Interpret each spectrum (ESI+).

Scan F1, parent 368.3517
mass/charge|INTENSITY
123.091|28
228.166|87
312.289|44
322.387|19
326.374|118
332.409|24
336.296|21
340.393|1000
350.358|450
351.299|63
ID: Best ion formula, uncertain: C23H46NO2+. A better scan would help confirm this. Some main peaks are unassigned, so the spectrum may be mixed. Retention time: 24.5 min.

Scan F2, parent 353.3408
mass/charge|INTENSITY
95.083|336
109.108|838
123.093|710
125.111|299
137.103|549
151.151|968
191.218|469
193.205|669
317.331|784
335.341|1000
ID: Ion formula C23H45O2+; adduct and structure open. A better scan would help confirm this. Some main peaks are unassigned, so the spectrum may be mixed. Retention time: 24.5 min.

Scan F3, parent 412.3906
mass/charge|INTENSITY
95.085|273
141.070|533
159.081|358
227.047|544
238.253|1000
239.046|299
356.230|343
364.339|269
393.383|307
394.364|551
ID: Small ions: 141.070 C11H9+, 95.085 C7H11+. Formula: undetermined. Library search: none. Retention time: 24.0 min.

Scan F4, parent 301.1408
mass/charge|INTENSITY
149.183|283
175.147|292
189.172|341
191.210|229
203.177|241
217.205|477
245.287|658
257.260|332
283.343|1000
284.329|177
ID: Best ion formula, uncertain: C16H22NaO4+. This ion alone may not settle the call. Some main peaks are unassigned, so the spectrum may be mixed. Retention time: 24.5 min.

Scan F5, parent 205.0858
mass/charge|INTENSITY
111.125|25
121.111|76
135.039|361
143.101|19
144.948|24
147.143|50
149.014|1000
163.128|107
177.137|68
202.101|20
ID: Best ion formula, uncertain: C12H13O3+. A better scan would help confirm this. Some main peaks are unassigned, so the spectrum may be mixed. Retention time: 25.7 min.

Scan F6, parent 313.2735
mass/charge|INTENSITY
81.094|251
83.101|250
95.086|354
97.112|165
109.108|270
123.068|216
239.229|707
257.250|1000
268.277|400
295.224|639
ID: Best ion formula, uncertain: C19H37O3+. Some main peaks are unassigned, so the spectrum may be mixed. Retention time: 25.3 min.

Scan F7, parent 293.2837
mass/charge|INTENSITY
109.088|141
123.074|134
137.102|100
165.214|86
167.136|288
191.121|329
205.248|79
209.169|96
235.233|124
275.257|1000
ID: Ion formula C20H37O+; adduct and structure open. A better scan would help confirm this. Some main peaks are unassigned, so the spectrum may be mixed. Retention time: 25.4 min.

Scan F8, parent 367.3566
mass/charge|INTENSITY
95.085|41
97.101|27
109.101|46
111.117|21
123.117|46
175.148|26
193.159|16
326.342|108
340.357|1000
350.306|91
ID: Ion formula C24H47O2+; adduct and structure open. A better scan would help confirm this. Some main peaks are unassigned, so the spectrum may be mixed. Retention time: 25.7 min.

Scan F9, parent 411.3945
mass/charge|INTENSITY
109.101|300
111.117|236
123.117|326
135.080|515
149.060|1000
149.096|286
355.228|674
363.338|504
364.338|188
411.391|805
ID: Small ions: 149.096 C10H13O+, 135.080 C9H11O+, 123.117 C9H15+, 111.117 C8H15+, 109.101 C8H13+. Formula: undetermined. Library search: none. Retention time: 24.3 min.

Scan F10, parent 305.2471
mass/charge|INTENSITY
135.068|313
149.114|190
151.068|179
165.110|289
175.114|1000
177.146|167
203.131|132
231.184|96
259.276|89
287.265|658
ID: Ion formula C20H33O2+; adduct and structure open. A better scan would help confirm this. Some main peaks are unassigned, so the spectrum may be mixed. Retention time: 24.4 min.

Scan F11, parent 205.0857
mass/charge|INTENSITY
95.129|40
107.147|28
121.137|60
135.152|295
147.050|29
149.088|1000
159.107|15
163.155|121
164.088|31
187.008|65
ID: Best ion formula, uncertain: C12H13O3+. Some main peaks are unassigned, so the spectrum may be mixed. Retention time: 24.7 min.

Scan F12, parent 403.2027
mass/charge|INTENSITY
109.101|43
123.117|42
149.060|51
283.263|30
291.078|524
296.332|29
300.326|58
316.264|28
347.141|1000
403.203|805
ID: Best ion formula, uncertain: C23H32O4P+. Estimated probability 0.67. Retention time: 25.2 min.
Peak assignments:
- 109.101: C8H13+
- 123.117: C9H15+
- 291.078: C15H16O4P+ (C8H16 lost)
- 347.141: C19H24O4P+ (C4H8 lost)
- 403.203: precursor
Structure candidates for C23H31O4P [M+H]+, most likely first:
- Cc1cc2c(c(C(C)(C)C)c1)OP(=O)(O)Oc1c(cc(C)cc1C(C)(C)C)C2: 0.46
- none of these: 0.54

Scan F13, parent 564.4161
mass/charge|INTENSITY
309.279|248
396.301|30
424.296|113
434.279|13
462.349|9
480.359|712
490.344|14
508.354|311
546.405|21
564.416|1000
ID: Best ion formula, uncertain: C35H54N3O3+. Estimated probability 0.52. Retention time: 24.2 min.
Peak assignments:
- 309.279: C20H37O2+
- 396.301: C25H38N3O+ (C10H16O2 lost)
- 424.296: C26H38N3O2+ (C9H16O lost)
- 480.359: C30H46N3O2+ (C5H8O lost)
- 508.354: C31H46N3O3+ (C4H8 lost)
- 564.416: precursor

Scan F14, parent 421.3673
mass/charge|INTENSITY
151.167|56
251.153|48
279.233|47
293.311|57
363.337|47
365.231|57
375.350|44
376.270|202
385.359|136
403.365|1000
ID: Ion formula C27H49O3+; adduct and structure open. A better scan would help confirm this. Some main peaks are unassigned, so the spectrum may be mixed. Retention time: 24.6 min.

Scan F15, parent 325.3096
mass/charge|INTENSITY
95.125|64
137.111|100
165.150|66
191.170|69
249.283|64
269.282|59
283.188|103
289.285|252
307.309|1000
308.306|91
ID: Ion formula C21H41O2+; adduct and structure open. A better scan would help confirm this. Some main peaks are unassigned, so the spectrum may be mixed. Retention time: 25.6 min.

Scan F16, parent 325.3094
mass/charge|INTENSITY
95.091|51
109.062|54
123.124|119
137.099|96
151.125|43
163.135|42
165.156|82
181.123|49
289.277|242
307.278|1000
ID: Ion formula C21H41O2+; adduct and structure open. A better scan would help confirm this. Some main peaks are unassigned, so the spectrum may be mixed. Retention time: 24.4 min.

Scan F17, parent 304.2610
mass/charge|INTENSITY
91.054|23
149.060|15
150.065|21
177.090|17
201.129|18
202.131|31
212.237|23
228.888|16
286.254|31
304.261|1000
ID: Ion formula C18H35NNaO+; adduct and structure open. This ion alone may not settle the call. Retention time: 25.2 min.

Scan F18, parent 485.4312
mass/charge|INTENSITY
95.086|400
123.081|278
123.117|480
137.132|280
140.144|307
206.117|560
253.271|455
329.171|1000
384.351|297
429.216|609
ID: Small ions: 140.144 C9H18N+, 137.132 C10H17+, 123.117 C9H15+, 123.081 C8H11O+, 95.086 C7H11+. Formula: undetermined. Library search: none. Retention time: 24.6 min.

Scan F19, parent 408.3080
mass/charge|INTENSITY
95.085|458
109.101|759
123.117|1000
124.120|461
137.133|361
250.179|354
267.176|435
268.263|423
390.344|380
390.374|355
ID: Small ions: 137.133 C10H17+, 123.117 C9H15+, 109.101 C8H13+, 95.085 C7H11+. Formula: undetermined. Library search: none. Retention time: 26.4 min.

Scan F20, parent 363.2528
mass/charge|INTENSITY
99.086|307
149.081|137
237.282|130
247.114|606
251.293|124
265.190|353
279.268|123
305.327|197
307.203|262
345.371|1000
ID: Ion formula C22H35O4+; adduct and structure open. A better scan would help confirm this. Some main peaks are unassigned, so the spectrum may be mixed. Retention time: 24.2 min.

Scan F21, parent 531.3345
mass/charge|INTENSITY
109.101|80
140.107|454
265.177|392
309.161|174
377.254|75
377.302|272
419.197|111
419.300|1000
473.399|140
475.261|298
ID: Small ions: 140.107 C8H14NO+, 109.101 C8H13+. Formula: undetermined. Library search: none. Retention time: 26.2 min.

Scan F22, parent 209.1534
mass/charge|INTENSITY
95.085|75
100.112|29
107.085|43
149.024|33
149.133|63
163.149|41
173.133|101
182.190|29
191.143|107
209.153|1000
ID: Ion C13H21O2+, likely [M+H]+ of C13H20O2; structure open. Estimated probability 0.75. Retention time: 25.1 min.
Peak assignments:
- 95.085: C7H11+ (C6H10O2 lost)
- 107.085: C8H11+ (C5H10O2 lost)
- 149.133: C11H17+ (C2H4O2 lost)
- 163.149: C12H19+ (CH2O2 lost)
- 173.133: C13H17+ (2 H2O lost)
- 191.143: C13H19O+ (H2O lost)
- 209.153: precursor

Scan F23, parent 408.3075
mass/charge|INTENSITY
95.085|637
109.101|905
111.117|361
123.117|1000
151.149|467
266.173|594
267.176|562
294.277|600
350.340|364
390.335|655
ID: Small ions: 151.149 C11H19+, 123.117 C9H15+, 111.117 C8H15+, 109.101 C8H13+, 95.085 C7H11+. Formula: undetermined. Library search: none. Retention time: 25.1 min.

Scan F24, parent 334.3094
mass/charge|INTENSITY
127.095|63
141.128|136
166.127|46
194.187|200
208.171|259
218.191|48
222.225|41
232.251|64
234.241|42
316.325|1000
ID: Ion formula C22H40NO+; adduct and structure open. A better scan would help confirm this. Some main peaks are unassigned, so the spectrum may be mixed. Retention time: 24.4 min.

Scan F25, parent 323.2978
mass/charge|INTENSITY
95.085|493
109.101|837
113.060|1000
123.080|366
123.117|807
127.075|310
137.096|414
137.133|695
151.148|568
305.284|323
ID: Small ions: 123.117 C9H15+, 123.080 C8H11O+, 113.060 C6H9O2+, 109.101 C8H13+, 95.085 C7H11+. Formula: undetermined. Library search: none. Retention time: 25.8 min.

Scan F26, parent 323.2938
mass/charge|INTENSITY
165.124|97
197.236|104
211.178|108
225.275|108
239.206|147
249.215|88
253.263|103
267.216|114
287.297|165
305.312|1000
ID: Ion formula C21H39O2+; adduct and structure open. A better scan would help confirm this. Some main peaks are unassigned, so the spectrum may be mixed. Retention time: 24.8 min.

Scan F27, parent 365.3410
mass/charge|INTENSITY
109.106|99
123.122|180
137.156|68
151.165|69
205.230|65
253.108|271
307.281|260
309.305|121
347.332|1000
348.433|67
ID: A weak lead: FA 24:2, C24H44O2, [M+H]+. Estimated probability 0.58. Retention time: 25.0 min.
Peak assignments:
- 347.332: C24H43O+ (H2O lost)

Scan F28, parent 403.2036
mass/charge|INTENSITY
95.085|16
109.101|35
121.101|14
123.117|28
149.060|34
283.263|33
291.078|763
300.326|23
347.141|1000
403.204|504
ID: Best ion formula, uncertain: C23H32O4P+. Estimated probability 0.67. Retention time: 24.1 min.
Peak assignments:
- 291.078: C15H16O4P+ (C8H16 lost)
- 347.141: C19H24O4P+ (C4H8 lost)
- 403.204: precursor
Structure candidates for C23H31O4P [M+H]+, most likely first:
- Cc1cc2c(c(C(C)(C)C)c1)OP(=O)(O)Oc1c(cc(C)cc1C(C)(C)C)C2: 0.46
- none of these: 0.54

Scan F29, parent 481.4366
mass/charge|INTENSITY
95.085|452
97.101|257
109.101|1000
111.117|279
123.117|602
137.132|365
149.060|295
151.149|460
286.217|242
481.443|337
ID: Small ions: 151.149 C11H19+, 137.132 C10H17+, 123.117 C9H15+, 111.117 C8H15+, 109.101 C8H13+, 97.101 C7H13+, 95.085 C7H11+. Tentative formulas, best first: C29H57N2O3+ 0.32. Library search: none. Retention time: 25.6 min.

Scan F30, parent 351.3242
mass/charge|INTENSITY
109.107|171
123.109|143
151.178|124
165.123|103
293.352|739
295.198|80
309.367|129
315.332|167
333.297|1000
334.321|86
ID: Ion formula C23H43O2+; adduct and structure open. A better scan would help confirm this. Some main peaks are unassigned, so the spectrum may be mixed. Retention time: 24.6 min.

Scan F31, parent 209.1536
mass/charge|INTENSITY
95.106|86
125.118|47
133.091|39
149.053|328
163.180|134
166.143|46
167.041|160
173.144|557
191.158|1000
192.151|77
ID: Ion formula C13H21O2+; adduct and structure open. A better scan would help confirm this. Some main peaks are unassigned, so the spectrum may be mixed. Retention time: 26.1 min.

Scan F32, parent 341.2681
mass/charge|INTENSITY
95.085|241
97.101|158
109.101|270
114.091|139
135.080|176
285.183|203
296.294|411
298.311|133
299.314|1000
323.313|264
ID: Best ion formula, uncertain: C20H37O4+. A better scan would help confirm this. Retention time: 25.6 min.

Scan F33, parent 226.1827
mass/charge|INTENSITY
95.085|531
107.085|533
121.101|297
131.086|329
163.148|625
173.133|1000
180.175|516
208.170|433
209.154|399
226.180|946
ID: Formula: undetermined. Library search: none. Retention time: 25.9 min.

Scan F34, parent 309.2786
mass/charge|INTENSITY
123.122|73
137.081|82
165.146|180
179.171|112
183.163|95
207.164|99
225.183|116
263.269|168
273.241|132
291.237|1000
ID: Best ion formula, uncertain: C20H37O2+. Some main peaks are unassigned, so the spectrum may be mixed. Retention time: 26.1 min.

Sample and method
Species: Homo sapiens
Acquired on: LTQ Orbitrap Velos
This injection: time: 36 h; treatment: icMERS-CoV infection; method: lipidomics, positive mode, HSS T3 column, LTQ Orbitrap Velos; material: primary human microvascular endothelial cells; extract: MPLEx chloroform phase (lipids)
Project: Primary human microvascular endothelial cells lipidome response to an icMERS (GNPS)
